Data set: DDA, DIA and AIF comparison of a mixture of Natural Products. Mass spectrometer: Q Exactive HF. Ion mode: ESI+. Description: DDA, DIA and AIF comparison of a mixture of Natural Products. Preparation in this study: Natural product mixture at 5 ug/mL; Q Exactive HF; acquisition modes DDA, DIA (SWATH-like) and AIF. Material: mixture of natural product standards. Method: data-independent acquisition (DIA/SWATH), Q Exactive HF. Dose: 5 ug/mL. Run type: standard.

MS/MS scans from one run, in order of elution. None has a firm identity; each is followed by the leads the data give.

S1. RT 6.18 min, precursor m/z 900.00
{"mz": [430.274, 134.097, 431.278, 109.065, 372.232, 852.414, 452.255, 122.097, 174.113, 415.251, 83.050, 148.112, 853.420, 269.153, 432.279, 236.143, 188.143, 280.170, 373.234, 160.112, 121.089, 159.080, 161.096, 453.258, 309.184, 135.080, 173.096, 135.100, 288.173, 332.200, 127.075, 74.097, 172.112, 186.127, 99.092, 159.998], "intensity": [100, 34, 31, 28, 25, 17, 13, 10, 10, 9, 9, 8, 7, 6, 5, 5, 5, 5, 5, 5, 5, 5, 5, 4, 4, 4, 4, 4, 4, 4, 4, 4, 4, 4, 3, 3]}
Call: Fragments with one fitting formula: 174.113 C8H16NO3+, 148.112 C10H14N+, 134.097 C9H12N+, 122.097 C8H12N+, 109.065 C7H9O+, 83.050 C5H7O+.

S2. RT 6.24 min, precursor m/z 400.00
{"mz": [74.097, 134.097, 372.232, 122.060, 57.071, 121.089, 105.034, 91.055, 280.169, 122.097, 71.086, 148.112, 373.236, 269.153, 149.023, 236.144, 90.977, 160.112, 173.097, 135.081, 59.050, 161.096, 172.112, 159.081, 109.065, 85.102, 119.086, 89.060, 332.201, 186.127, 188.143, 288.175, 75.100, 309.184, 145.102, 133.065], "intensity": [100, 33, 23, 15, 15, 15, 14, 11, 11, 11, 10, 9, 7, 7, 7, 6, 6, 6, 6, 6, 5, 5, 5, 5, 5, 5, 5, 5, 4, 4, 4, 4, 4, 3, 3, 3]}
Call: Fragments with one fitting formula: 160.112 C11H14N+, 148.112 C10H14N+, 135.081 C9H11O+, 134.097 C9H12N+, 122.097 C8H12N+, 122.060 C7H8NO+, 109.065 C7H9O+, 91.055 C7H7+, 74.097 C4H12N+, 71.086 C5H11+.

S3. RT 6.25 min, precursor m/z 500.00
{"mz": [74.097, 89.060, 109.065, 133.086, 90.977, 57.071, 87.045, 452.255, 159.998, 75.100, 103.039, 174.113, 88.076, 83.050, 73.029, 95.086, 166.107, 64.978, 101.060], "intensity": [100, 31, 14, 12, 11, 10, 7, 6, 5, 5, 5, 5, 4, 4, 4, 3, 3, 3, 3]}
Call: Fragments with one fitting formula: 133.086 C6H13O3+, 109.065 C7H9O+, 103.039 C4H7O3+, 89.060 C4H9O2+, 87.045 C4H7O2+, 74.097 C4H12N+.

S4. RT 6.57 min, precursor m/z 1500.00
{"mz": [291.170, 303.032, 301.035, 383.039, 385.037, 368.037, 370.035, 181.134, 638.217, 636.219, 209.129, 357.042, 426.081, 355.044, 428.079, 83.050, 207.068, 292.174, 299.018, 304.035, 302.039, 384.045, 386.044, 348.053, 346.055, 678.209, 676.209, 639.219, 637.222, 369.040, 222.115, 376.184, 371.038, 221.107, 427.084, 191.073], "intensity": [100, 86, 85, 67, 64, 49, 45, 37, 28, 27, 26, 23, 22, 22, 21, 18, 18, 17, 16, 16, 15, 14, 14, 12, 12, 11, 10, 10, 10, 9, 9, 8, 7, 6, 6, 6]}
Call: Fragments with one fitting formula: 83.050 C5H7O+.

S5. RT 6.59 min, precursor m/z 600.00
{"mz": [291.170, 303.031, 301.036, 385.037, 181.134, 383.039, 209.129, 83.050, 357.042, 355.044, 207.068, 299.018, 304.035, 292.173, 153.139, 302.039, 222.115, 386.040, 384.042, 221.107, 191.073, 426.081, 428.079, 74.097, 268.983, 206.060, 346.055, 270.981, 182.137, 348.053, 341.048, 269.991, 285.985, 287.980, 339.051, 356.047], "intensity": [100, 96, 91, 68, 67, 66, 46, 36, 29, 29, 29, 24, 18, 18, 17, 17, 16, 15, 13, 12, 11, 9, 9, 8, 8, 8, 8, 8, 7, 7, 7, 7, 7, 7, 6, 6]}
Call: Fragments with one fitting formula: 153.139 C9H17N2+, 83.050 C5H7O+, 74.097 C4H12N+.

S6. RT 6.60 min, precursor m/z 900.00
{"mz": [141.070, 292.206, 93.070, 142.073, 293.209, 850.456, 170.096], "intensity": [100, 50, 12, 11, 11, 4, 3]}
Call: Fragments with one fitting formula: 141.070 C11H9+, 93.070 C7H9+.

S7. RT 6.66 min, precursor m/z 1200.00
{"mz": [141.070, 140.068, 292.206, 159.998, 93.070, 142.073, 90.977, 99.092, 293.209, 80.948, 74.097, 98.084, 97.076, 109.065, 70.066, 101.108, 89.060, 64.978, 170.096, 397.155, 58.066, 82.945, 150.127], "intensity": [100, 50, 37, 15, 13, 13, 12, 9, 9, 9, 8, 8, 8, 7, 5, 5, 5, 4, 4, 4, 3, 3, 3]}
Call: Fragments with one fitting formula: 141.070 C11H9+, 109.065 C7H9O+, 99.092 C5H11N2+, 97.076 C5H9N2+, 93.070 C7H9+, 74.097 C4H12N+, 70.066 C4H8N+.

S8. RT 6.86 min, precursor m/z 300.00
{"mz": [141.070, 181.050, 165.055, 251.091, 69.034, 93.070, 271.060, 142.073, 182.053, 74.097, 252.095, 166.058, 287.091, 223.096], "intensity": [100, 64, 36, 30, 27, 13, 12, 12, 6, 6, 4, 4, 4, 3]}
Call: Fragments with one fitting formula: 93.070 C7H9+, 74.097 C4H12N+, 69.034 C4H5O+.

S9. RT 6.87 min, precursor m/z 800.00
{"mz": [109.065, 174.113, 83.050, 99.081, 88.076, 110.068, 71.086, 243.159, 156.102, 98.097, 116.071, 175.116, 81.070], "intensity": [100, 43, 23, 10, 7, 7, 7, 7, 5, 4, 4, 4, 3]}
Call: Fragments with one fitting formula: 174.113 C8H16NO3+, 109.065 C7H9O+, 99.081 C6H11O+, 88.076 C4H10NO+, 83.050 C5H7O+, 71.086 C5H11+.

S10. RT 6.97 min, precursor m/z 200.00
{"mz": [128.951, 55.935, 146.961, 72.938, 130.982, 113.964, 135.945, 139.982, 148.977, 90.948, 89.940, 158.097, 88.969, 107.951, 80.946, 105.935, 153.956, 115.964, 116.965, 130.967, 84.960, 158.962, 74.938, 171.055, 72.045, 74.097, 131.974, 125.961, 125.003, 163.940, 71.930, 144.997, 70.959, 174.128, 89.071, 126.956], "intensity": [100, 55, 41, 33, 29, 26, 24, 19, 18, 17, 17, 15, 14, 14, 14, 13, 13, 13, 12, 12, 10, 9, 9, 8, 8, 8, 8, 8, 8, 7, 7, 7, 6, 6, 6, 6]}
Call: Likely inorganic or metal-containing ion. (p = 0.80)

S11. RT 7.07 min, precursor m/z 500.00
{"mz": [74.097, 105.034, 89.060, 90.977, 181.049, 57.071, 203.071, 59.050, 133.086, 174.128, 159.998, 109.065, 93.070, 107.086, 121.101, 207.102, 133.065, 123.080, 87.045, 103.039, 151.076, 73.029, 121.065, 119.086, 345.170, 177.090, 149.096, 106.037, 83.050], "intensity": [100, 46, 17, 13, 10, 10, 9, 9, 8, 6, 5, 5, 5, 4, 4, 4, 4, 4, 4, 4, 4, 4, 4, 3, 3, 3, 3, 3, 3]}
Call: Fragments with one fitting formula: 174.128 C12H16N+, 133.086 C6H13O3+, 89.060 C4H9O2+, 74.097 C4H12N+.

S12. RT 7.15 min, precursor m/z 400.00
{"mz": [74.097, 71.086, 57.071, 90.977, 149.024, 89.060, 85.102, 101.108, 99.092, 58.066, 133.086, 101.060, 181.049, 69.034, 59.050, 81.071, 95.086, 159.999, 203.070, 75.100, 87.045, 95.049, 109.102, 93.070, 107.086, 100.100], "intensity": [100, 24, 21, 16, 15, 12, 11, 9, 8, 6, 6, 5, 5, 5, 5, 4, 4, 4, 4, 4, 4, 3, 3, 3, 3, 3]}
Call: Fragments with one fitting formula: 133.086 C6H13O3+, 101.108 C5H13N2+, 101.060 C5H9O2+, 99.092 C5H11N2+, 89.060 C4H9O2+, 85.102 C6H13+, 74.097 C4H12N+, 71.086 C5H11+.

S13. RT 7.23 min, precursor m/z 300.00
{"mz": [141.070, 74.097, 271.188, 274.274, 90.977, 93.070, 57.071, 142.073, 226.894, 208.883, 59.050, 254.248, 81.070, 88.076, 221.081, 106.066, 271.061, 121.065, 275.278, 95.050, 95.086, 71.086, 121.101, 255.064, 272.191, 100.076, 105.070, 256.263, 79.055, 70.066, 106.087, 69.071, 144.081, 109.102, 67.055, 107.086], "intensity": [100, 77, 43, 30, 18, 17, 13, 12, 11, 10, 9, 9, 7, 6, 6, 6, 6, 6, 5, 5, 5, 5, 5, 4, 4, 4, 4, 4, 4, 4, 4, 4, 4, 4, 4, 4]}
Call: Fragments with one fitting formula: 95.050 C6H7O+, 93.070 C7H9+, 88.076 C4H10NO+, 81.070 C6H9+, 74.097 C4H12N+.

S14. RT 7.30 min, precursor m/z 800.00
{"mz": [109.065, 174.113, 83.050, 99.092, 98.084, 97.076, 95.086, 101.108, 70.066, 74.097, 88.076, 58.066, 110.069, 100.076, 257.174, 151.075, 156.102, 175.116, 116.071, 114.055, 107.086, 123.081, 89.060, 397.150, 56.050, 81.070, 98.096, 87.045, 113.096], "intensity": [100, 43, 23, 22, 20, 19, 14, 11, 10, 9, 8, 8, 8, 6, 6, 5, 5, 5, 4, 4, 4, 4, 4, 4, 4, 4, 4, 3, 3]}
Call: Fragments with one fitting formula: 174.113 C8H16NO3+, 109.065 C7H9O+, 101.108 C5H13N2+, 100.076 C5H10NO+, 99.092 C5H11N2+, 97.076 C5H9N2+, 95.086 C7H11+, 88.076 C4H10NO+, 83.050 C5H7O+, 74.097 C4H12N+, 70.066 C4H8N+.

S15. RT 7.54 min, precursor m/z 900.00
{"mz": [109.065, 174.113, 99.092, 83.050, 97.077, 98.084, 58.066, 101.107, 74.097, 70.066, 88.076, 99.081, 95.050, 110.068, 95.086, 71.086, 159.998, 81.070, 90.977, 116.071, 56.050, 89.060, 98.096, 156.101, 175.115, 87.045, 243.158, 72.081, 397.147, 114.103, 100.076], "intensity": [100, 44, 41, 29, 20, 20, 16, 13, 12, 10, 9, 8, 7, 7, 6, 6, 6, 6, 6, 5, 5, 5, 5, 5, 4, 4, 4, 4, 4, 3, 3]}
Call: Fragments with one fitting formula: 174.113 C8H16NO3+, 116.071 C5H10NO2+, 109.065 C7H9O+, 101.107 C5H13N2+, 99.092 C5H11N2+, 99.081 C6H11O+, 98.096 C6H12N+, 97.077 C5H9N2+, 95.086 C7H11+, 95.050 C6H7O+, 89.060 C4H9O2+, 88.076 C4H10NO+, 83.050 C5H7O+, 81.070 C6H9+, 74.097 C4H12N+, 71.086 C5H11+, 70.066 C4H8N+.
